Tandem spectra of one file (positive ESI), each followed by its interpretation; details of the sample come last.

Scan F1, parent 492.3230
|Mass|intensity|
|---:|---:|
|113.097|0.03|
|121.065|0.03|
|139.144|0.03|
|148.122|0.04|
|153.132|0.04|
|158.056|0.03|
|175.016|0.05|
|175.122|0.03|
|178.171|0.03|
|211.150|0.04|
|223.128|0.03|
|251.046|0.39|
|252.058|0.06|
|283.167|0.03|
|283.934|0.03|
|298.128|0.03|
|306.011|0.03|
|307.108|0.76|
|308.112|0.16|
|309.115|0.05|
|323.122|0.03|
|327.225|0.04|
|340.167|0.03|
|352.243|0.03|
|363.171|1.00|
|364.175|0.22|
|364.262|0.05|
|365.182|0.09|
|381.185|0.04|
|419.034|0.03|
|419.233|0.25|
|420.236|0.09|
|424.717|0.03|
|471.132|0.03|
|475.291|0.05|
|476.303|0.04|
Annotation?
Tentatively bis(2,4-ditert-butylphenyl) hydrogen phosphate, CC(C)(C)c1ccc(OP(=O)(O)Oc2ccc(C(C)(C)C)cc2C(C)(C)C)c(C(C)(C)C)c1 (C28H43O4P, [M+NH4]+). Class: Organic phosphoric acids and derivatives. tR 8.1 min.
Chance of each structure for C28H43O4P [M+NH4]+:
60% bis(2,4-ditert-butylphenyl) hydrogen phosphate, CC(C)(C)c1ccc(OP(=O)(O)Oc2ccc(C(C)(C)C)cc2C(C)(C)C)c(C(C)(C)C)c1
4% bis(2,6-ditert-butylphenyl) hydrogen phosphate, CC(C)(C)c1cccc(C(C)(C)C)c1OP(=O)(O)Oc1c(C(C)(C)C)cccc1C(C)(C)C
3% bis(3,5-ditert-butylphenyl) hydrogen phosphate, CC(C)(C)c1cc(OP(=O)(O)Oc2cc(C(C)(C)C)cc(C(C)(C)C)c2)cc(C(C)(C)C)c1
33% other
Peaks:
m/z 419.233 C24H36O4P+ (C4H11N lost)
m/z 363.171 C20H28O4P+
m/z 307.108 C16H20O4P+
m/z 251.046 C12H12O4P+

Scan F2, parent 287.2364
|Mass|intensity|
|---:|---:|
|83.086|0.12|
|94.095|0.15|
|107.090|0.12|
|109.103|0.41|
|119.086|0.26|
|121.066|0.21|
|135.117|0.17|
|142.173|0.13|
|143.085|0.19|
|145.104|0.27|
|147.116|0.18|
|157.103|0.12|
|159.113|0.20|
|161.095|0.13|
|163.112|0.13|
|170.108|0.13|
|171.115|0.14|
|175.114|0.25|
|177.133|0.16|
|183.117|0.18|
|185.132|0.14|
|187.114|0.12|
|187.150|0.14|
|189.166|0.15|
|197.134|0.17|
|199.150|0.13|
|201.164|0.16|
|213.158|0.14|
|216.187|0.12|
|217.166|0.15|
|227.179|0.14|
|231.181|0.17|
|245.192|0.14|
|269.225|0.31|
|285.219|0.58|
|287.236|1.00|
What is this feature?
Ion formula C20H31O+; adduct and structure open. tR 8.1 min.
Peaks:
m/z 287.236 precursor
m/z 269.225 C20H29+ (H2O lost)
m/z 245.192 C17H25O+ (C3H6 lost)
m/z 227.179 C17H23+ (C3H8O lost)
m/z 201.164 C15H21+ (C5H10O lost)
m/z 199.150 C15H19+ (C5H12O lost)
m/z 189.166 C14H21+ (C6H10O lost)
m/z 187.150 C14H19+
m/z 187.114 C13H15O+
m/z 185.132 C14H17+
m/z 163.112 C11H15O+
m/z 161.095 C11H13O+
m/z 157.103 C12H13+
m/z 147.116 C11H15+
m/z 143.085 C11H11+
m/z 135.117 C10H15+
m/z 121.066 C8H9O+
m/z 119.086 C9H11+
m/z 83.086 C6H11+

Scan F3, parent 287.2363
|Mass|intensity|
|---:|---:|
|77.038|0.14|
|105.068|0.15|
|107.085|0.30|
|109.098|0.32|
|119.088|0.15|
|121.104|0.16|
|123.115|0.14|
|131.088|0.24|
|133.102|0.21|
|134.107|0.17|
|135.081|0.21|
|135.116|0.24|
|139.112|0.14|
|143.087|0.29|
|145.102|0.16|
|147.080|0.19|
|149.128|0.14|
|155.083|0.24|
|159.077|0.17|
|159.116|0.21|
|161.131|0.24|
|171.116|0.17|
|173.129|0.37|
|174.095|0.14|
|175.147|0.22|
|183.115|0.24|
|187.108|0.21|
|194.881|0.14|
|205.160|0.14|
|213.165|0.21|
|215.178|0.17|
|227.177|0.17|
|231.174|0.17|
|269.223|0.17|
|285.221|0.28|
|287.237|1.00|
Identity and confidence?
Ion formula C20H31O+; adduct and structure open. tR 8.2 min.
Chance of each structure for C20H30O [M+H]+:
11% CC(C=CC1=C(C)CCCC1(C)C)=CC=CC=C(C)CO
6% CC=C(C)C=CC=C(C)C=CC1=C(C)CCCC1(C)CO
83% other
Peaks:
m/z 287.237 precursor
m/z 231.174 C16H23O+ (C4H8 lost)
m/z 227.177 C17H23+ (C3H8O lost)
m/z 215.178 C16H23+ (C4H8O lost)
m/z 213.165 C16H21+ (C4H10O lost)
m/z 205.160 C14H21O+ (C6H10 lost)
m/z 175.147 C13H19+
m/z 171.116 C13H15+
m/z 161.131 C12H17+
m/z 159.116 C12H15+
m/z 147.080 C10H11O+
m/z 145.102 C11H13+
m/z 143.087 C11H11+
m/z 139.112 C9H15O+
m/z 135.116 C10H15+
m/z 135.081 C9H11O+
m/z 133.102 C10H13+
m/z 123.115 C9H15+
m/z 107.085 C8H11+
m/z 77.038 C6H5+

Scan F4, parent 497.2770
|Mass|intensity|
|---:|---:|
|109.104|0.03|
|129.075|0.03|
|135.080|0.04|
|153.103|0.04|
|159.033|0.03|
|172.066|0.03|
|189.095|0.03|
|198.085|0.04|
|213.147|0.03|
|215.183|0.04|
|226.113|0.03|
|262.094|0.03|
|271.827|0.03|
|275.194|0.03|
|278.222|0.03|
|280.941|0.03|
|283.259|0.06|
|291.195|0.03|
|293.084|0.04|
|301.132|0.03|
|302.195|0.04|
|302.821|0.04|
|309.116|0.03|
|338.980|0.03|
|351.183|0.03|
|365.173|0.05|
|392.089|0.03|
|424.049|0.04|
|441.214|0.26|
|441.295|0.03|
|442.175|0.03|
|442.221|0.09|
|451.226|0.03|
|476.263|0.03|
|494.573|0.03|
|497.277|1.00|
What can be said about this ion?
Ion formula probably C28H43NaO4P+. This ion alone may not settle the call. tR 8.2 min.

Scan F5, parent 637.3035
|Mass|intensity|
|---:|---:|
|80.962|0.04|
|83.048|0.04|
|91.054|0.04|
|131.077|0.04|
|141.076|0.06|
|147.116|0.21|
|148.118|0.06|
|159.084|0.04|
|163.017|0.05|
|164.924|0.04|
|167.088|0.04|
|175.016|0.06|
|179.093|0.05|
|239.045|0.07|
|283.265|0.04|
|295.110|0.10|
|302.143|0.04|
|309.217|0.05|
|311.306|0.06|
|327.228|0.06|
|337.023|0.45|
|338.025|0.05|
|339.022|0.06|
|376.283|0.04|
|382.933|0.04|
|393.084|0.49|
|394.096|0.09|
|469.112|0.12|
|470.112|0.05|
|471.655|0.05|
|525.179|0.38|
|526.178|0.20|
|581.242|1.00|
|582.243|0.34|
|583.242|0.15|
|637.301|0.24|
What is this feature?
Ion formula probably C33H51O8P2+. tR 8.4 min.
Chance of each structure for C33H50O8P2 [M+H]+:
47% CC(C)(C)c1ccc(OP2(=O)OCC3(CO2)COP(=O)(Oc2ccc(C(C)(C)C)cc2C(C)(C)C)OC3)c(C(C)(C)C)c1
53% other
Peaks:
m/z 637.301 precursor
m/z 581.242 C29H43O8P2+ (C4H8 lost)
m/z 525.179 C25H35O8P2+
m/z 469.112 C21H27O8P2+
m/z 393.084 C15H23O8P2+
m/z 309.217 C15H34O4P+
m/z 179.093 C7H15O5+
m/z 175.016 C6H8O4P+
m/z 147.116 C11H15+
m/z 83.048 C5H7O+

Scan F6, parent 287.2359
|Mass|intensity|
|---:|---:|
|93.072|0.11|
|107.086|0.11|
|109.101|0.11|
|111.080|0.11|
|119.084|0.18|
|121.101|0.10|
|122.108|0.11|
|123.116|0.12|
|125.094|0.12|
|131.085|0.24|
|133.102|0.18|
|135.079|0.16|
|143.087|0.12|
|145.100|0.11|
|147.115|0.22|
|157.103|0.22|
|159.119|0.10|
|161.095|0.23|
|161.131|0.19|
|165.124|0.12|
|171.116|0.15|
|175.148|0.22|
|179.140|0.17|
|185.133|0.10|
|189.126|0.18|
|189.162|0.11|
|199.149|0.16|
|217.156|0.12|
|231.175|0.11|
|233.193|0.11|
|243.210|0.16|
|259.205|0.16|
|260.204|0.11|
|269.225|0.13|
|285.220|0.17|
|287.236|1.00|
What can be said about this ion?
Ion formula probably C20H31O+. tR 8.6 min.
Chance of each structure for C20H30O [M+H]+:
5% icosa-2,4,6,8,10-pentaenal, CCCCCCCCCC=CC=CC=CC=CC=CC=O
95% other
Peaks:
m/z 287.236 precursor
m/z 269.225 C20H29+ (H2O lost)
m/z 259.205 C18H27O+ (C2H4 lost)
m/z 243.210 C18H27+ (C2H4O lost)
m/z 233.193 C16H25O+ (C4H6 lost)
m/z 231.175 C16H23O+ (C4H8 lost)
m/z 199.149 C15H19+ (C5H12O lost)
m/z 189.162 C14H21+ (C6H10O lost)
m/z 189.126 C13H17O+ (C7H14 lost)
m/z 185.133 C14H17+
m/z 175.148 C13H19+
m/z 171.116 C13H15+
m/z 161.131 C12H17+
m/z 161.095 C11H13O+
m/z 159.119 C12H15+
m/z 157.103 C12H13+
m/z 147.115 C11H15+
m/z 145.100 C11H13+
m/z 143.087 C11H11+
m/z 135.079 C9H11O+
m/z 133.102 C10H13+
m/z 131.085 C10H11+
m/z 123.116 C9H15+
m/z 121.101 C9H13+
m/z 119.084 C9H11+
m/z 111.080 C7H11O+
m/z 109.101 C8H13+
m/z 107.086 C8H11+

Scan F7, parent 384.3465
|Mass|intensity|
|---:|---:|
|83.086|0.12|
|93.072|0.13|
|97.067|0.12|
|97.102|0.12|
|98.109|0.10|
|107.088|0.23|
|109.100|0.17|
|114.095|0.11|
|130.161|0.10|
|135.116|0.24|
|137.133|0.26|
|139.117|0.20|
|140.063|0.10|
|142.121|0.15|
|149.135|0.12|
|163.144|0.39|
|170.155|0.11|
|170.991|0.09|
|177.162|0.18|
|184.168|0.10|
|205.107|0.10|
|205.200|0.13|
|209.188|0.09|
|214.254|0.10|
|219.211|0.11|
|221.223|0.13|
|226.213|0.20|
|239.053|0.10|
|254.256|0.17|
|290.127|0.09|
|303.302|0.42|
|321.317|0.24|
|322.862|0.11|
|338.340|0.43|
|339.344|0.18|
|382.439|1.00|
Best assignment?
Ion formula probably C23H46NO3+. Much of the strong signal is not assigned to this ion. tR 8.7 min.

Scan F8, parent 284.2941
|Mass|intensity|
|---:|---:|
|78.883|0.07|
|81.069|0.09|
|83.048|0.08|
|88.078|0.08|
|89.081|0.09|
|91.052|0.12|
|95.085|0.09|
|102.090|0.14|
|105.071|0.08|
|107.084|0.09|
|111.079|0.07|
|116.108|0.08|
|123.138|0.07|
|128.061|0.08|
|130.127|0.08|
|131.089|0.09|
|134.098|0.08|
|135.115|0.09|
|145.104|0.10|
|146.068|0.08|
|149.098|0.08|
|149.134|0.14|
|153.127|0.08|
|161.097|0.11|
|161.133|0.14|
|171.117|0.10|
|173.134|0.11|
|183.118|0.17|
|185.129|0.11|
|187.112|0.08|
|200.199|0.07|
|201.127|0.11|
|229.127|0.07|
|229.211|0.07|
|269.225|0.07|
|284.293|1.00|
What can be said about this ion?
Ion formula probably C18H38NO+. This scan alone may not settle the call. tR 8.8 min.

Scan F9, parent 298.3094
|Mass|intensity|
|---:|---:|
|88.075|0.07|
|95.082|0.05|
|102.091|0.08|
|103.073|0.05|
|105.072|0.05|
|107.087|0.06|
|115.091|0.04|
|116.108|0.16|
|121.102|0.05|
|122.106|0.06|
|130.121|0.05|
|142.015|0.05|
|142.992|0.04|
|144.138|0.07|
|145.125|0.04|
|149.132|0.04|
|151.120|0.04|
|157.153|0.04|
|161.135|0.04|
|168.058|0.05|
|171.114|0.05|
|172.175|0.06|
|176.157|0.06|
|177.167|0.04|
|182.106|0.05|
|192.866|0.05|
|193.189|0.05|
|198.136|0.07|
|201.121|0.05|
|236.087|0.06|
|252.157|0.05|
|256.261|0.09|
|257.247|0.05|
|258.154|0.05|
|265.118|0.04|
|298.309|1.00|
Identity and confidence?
Ion formula probably C19H40NO+. tR 9.0 min.

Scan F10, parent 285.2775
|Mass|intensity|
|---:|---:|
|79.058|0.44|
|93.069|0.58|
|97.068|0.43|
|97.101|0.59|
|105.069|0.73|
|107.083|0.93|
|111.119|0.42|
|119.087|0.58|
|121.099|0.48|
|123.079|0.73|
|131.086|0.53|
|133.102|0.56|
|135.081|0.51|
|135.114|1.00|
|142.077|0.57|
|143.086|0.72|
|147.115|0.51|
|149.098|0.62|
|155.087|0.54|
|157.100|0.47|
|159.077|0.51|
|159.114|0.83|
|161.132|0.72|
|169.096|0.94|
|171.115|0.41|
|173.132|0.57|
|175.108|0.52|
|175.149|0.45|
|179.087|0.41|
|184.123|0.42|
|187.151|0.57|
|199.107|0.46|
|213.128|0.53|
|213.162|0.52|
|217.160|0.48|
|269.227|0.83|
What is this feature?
Ion formula probably C18H37O2+. This scan alone may not settle the call. Much of the strong signal is not assigned to this ion. tR 9.3 min.

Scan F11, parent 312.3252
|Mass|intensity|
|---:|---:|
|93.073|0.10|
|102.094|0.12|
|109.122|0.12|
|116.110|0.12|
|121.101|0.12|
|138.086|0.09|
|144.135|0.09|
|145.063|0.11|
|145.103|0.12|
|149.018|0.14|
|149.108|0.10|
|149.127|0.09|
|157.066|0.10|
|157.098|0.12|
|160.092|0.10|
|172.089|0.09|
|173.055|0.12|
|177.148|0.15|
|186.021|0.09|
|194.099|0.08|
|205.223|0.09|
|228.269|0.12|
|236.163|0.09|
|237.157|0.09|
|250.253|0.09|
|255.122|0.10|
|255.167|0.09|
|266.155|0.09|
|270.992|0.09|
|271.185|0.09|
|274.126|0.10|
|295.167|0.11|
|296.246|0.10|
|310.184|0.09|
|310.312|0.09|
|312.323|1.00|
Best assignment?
Ion formula probably C20H42NO+. This scan alone may not settle the call. tR 9.5 min.

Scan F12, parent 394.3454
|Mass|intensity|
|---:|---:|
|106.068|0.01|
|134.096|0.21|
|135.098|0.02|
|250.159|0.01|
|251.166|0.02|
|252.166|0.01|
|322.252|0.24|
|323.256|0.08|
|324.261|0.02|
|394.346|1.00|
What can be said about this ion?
Tentatively DODPA, CC(C)(C)CC(C)(C)c1ccc(Nc2ccc(C(C)(C)CC(C)(C)C)cc2)cc1 (C28H43N, [M+H]+). Class: Benzene and substituted derivatives. tR 10.1 min.
Chance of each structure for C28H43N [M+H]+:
70% DODPA, CC(C)(C)CC(C)(C)c1ccc(Nc2ccc(C(C)(C)CC(C)(C)C)cc2)cc1
12% CCCCCC(C)(C)c1ccc(Nc2ccc(C(C)(C)CCCCC)cc2)cc1
4% CCC(C)(C)C(C)(C)c1ccc(Nc2ccc(C(C)(C)C(C)(C)CC)cc2)cc1
14% other
Peaks:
m/z 394.346 precursor
m/z 322.252 C23H32N+ (C5H12 lost)
m/z 134.096 C9H12N+

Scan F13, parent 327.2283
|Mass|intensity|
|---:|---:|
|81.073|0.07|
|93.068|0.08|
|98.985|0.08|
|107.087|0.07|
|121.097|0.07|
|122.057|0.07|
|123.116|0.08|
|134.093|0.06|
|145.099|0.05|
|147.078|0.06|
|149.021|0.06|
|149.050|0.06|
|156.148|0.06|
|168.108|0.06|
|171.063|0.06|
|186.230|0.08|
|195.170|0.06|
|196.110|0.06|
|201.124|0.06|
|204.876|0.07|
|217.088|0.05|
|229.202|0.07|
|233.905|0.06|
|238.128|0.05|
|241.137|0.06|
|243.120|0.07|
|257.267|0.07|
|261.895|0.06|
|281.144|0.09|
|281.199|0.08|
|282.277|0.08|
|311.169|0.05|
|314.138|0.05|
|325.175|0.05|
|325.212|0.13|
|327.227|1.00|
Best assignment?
Ion formula probably C20H32NaO2+. This ion alone may not settle the call. tR 10.1 min.

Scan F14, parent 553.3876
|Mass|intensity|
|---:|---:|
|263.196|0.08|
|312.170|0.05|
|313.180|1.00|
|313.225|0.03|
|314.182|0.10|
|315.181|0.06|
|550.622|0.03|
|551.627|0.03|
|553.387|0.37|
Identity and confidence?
Ion formula probably C30H58NaO5S+. tR 10.3 min.
Chance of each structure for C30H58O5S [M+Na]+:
37% Didodecyl 3,3'-sulphinylbispropionate, CCCCCCCCCCCCOC(=O)CC[S+]([O-])CCC(=O)OCCCCCCCCCCCC
63% other
Peaks:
m/z 553.387 precursor
m/z 263.196 C15H28NaO2+

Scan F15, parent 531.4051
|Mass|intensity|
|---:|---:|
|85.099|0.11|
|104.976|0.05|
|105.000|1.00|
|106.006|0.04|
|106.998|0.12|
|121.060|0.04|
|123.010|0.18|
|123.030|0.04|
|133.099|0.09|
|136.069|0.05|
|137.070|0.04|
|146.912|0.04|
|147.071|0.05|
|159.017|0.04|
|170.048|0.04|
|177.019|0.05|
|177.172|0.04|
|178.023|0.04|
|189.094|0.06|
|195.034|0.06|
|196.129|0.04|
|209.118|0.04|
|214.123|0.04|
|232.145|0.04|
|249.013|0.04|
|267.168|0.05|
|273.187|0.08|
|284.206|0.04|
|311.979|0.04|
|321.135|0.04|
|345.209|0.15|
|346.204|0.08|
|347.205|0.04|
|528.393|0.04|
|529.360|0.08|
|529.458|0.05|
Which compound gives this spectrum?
Tentatively CCCCCCCCCCCCOC(=O)CCSCCC(=O)OCCCCCCC(O)CCCCC or a related isomer (C30H58O5S, [M+H]+). Class: Carboxylic acids and derivatives. tR 10.3 min.
Chance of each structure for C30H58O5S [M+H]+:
20% Didodecyl 3,3'-sulphinylbispropionate, CCCCCCCCCCCCOC(=O)CC[S+]([O-])CCC(=O)OCCCCCCCCCCCC
3% CCCCCCCCCCCCOC(=O)CCSCCC(=O)OCCCCCCC(O)CCCCC
77% other
Peaks:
m/z 345.209 C18H33O4S+
m/z 195.034 C6H11O5S+
m/z 189.094 C9H17O2S+
m/z 123.010 C3H7O3S+
m/z 106.998 C2H3O5+
m/z 105.000 C3H5O2S+

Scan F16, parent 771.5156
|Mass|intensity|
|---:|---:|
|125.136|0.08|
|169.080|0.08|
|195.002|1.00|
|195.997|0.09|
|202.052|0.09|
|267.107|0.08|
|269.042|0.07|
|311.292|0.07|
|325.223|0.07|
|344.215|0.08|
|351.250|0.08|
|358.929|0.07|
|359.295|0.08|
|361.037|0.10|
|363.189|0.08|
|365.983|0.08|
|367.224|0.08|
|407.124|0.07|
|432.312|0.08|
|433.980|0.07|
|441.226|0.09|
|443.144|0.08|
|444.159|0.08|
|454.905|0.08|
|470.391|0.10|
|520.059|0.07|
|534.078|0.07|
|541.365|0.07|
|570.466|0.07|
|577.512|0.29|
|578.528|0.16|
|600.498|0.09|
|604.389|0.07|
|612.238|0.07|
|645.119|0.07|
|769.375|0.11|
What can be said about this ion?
C40H77NaO10P+; most likely C40H77O10P as [M+Na]+. No structure assigned. tR 10.4 min.
Peaks:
m/z 311.292 C20H39O2+
m/z 195.002 C3H9NaO6P+

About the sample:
Source given for the study: environmental samples
MS platform: maXis
Preparation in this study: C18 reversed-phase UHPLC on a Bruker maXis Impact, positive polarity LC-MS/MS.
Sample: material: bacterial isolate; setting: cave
Project: Cave Bacteria Metabolic Profiling
Tags: Cave Bacteria
Repository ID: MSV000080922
